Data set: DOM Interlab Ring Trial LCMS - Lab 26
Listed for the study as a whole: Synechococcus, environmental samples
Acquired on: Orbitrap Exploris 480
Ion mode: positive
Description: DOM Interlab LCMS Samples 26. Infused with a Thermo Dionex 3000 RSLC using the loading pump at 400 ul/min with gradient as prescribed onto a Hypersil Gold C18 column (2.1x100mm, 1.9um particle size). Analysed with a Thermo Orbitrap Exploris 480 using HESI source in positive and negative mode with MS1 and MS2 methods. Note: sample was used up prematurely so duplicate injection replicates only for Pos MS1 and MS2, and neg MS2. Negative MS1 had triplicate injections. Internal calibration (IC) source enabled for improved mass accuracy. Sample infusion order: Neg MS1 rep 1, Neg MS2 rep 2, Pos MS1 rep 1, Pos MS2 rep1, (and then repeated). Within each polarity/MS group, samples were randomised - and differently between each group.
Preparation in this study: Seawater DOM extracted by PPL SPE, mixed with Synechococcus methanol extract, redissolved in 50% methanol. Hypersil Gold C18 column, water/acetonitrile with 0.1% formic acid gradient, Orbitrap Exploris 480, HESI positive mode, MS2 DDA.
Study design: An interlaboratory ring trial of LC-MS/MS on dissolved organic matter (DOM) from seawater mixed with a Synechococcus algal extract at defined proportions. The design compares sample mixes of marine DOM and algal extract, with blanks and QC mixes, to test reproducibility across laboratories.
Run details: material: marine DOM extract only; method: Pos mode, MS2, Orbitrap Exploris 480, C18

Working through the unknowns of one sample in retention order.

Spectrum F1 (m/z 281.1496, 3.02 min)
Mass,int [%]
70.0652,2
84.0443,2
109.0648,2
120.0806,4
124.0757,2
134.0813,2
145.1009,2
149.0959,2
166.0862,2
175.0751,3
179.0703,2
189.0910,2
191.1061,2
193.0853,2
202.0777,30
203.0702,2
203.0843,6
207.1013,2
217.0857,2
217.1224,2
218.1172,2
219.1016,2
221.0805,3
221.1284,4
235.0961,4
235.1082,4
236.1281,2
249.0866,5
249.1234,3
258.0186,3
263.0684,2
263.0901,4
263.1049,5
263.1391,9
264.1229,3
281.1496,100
Probably not a sample metabolite as such: calcium adduct ion, CaC8H25N4O4+.

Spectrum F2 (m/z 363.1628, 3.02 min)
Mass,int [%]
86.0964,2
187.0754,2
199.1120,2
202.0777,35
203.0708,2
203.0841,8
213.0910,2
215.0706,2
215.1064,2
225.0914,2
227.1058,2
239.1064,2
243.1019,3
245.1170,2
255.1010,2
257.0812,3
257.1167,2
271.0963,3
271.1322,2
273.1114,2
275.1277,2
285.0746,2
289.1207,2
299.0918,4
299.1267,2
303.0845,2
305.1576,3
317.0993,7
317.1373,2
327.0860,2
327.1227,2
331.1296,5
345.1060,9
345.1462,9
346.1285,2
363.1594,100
Probably not a sample metabolite as such: calcium adduct ion, CaC14H31N2O4S+.

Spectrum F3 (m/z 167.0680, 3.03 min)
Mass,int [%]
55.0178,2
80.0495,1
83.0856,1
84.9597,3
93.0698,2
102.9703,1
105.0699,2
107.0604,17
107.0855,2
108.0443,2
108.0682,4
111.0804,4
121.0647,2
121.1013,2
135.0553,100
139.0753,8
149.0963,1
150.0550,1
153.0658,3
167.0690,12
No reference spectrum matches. Formula: undetermined. Low-mass fragments fit 107.0604 C6H7N2+.

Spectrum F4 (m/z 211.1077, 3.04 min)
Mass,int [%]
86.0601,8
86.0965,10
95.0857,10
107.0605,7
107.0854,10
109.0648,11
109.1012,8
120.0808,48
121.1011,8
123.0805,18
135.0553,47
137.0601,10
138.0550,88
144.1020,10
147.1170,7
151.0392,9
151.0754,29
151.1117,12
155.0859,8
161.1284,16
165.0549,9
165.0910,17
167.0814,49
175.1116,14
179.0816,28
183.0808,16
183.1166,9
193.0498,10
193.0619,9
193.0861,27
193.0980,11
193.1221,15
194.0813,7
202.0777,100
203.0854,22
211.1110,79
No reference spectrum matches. Formula: undetermined. Precursor loses H2O to 193.0980, CH4O to 179.0816. Low-mass fragments fit 167.0814 C8H11N2O2+, 165.0910 C10H13O2+, 151.0754 C9H11O2+, 138.0550 C7H8NO2+, 120.0808 C8H10N+. Often a marker: 120.0808 (phenylalanine immonium); isomers are possible.

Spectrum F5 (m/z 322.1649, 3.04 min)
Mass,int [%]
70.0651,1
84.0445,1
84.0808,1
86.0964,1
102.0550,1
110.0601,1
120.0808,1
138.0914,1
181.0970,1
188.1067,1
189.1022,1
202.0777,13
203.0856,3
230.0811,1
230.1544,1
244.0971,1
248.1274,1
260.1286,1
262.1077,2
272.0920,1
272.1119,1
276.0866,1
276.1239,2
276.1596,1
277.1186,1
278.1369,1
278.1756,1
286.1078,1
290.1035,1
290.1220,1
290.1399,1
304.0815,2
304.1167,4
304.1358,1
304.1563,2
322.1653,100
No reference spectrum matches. Candidate ion formulas, none certain: C17H24NO5+, score 0.84. The first would be C17H23NO5 as [M+H]+. Precursor loses CH2O2 to 276.1596, C2H6O to 276.1239. Low-mass fragments fit 102.0550 C4H8NO2+, 86.0964 C5H12N+, 84.0445 C4H6NO+.

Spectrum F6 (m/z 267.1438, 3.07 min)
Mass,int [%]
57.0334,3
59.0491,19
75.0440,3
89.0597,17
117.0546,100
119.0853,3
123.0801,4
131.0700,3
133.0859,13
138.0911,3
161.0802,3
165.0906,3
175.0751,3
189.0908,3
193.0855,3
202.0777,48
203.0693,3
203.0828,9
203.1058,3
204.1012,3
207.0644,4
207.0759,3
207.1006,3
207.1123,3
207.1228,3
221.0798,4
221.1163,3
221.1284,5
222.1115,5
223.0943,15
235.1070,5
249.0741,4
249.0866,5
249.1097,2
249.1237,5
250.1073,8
Ion formula probably C11H23O7+. This spectrum alone may not be enough to confirm it.

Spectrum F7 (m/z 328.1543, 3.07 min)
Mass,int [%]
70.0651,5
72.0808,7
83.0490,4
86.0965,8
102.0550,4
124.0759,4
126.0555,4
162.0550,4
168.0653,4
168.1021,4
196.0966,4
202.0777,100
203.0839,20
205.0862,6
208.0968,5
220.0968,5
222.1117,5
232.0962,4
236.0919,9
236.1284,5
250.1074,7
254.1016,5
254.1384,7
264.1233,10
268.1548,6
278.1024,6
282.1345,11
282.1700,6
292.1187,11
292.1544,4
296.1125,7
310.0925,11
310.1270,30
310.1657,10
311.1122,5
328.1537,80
Ion formula probably C19H22NO4+. This spectrum alone may not be enough to confirm it.

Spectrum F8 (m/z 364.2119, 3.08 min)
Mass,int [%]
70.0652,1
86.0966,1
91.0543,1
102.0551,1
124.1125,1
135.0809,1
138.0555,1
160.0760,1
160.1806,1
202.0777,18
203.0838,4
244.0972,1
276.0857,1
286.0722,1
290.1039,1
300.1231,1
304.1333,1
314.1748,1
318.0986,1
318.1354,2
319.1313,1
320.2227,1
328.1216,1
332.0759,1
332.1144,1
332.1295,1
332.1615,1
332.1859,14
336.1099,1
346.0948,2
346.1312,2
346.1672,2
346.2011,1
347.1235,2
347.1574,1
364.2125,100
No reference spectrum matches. Candidate ion formulas, none certain: C20H30NO5+, score 0.48. Precursor loses CH4O to 332.1859. Low-mass fragments fit 124.1125 C8H14N+, 70.0652 C4H8N+.

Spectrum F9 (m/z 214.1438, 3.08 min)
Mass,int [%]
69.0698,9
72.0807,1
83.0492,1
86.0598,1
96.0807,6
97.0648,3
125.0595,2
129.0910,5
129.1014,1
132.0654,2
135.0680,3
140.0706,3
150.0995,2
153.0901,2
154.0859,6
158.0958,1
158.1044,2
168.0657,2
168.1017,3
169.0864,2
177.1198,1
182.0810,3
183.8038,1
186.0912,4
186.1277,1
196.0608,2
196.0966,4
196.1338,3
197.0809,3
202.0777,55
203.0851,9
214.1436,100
Ion formula probably C11H20NO3+.

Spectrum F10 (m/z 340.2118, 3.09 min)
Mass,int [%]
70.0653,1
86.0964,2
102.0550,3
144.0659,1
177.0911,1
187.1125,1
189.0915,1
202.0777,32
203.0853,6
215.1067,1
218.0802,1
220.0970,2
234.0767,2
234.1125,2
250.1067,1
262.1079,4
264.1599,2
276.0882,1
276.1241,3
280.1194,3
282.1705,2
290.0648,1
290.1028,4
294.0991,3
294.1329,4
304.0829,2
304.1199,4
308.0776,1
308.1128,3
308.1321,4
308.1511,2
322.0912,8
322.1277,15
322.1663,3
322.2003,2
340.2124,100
Probably not a sample metabolite as such: calcium adduct ion, CaC12H34N3O5+.

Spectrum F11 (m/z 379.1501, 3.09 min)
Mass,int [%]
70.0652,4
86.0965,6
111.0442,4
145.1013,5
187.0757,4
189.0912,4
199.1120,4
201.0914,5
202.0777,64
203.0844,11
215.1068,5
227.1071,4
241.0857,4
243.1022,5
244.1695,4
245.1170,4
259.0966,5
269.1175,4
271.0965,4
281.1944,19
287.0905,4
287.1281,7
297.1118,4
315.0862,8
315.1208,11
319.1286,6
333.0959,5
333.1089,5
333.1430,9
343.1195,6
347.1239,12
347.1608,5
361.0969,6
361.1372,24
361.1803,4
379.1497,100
Probably not a sample metabolite as such: calcium adduct ion, CaC12H27N4O7+.

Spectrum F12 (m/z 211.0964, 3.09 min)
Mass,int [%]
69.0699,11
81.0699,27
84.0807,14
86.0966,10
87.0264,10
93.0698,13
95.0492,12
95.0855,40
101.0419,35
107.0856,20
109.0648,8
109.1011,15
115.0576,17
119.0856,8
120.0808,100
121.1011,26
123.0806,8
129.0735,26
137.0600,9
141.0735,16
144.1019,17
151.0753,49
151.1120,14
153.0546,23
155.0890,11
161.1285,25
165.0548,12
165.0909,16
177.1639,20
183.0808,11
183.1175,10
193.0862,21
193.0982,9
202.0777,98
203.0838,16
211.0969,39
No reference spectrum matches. Formula: undetermined. Precursor loses H2O to 193.0862, CH2O2 to 165.0909, C2H6O to 165.0548, C2H4O2 to 151.0753. Low-mass fragments fit 151.0753 C9H11O2+, 121.1011 C9H13+, 120.0808 C8H10N+, 95.0855 C7H11+, 81.0699 C6H9+. Often a marker: 120.0808 (phenylalanine immonium); isomers are possible.

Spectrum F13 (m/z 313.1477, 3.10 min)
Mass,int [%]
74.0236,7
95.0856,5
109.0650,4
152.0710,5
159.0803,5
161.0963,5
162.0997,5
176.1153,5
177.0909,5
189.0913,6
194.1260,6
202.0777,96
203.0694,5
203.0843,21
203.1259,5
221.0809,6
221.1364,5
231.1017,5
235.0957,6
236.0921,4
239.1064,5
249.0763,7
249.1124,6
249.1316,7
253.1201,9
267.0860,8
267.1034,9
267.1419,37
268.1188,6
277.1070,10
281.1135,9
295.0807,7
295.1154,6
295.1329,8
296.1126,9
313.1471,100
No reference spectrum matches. Formula: undetermined. Precursor loses CH2O2 to 267.1419. Low-mass fragments fit 74.0236 C2H4NO2+.

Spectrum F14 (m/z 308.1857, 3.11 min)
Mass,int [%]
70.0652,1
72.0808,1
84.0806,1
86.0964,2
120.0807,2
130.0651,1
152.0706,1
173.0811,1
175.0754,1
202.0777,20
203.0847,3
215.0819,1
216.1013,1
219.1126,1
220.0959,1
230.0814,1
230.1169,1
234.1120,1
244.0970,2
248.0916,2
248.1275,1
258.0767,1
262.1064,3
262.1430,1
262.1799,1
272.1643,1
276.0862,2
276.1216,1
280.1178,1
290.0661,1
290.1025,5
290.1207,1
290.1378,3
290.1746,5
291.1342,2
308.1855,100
Ion formula probably C17H26NO4+.

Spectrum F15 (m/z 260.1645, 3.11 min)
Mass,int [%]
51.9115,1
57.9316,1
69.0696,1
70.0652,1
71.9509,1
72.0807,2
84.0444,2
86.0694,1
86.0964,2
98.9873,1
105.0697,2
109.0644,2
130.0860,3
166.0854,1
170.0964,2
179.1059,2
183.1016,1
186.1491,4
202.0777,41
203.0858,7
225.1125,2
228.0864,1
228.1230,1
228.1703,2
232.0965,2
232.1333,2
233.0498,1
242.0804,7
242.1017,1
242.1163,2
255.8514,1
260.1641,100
Ion formula probably C16H22NO2+.

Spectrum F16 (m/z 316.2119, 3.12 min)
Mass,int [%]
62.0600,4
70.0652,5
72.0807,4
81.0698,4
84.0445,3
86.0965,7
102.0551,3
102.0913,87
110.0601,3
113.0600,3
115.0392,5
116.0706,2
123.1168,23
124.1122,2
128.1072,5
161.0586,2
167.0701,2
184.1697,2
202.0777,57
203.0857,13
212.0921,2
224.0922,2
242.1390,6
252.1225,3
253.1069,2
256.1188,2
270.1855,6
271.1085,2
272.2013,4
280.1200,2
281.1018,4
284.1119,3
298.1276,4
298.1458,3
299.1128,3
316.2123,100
Fragment formulas: 242.1390 C12H20NO4+, 123.1168 C9H15+, 102.0913 C5H12NO+, 86.0965 C5H12N+. Ion C16H30NO5+, likely [M+H]+ of C16H29NO5; structure open.
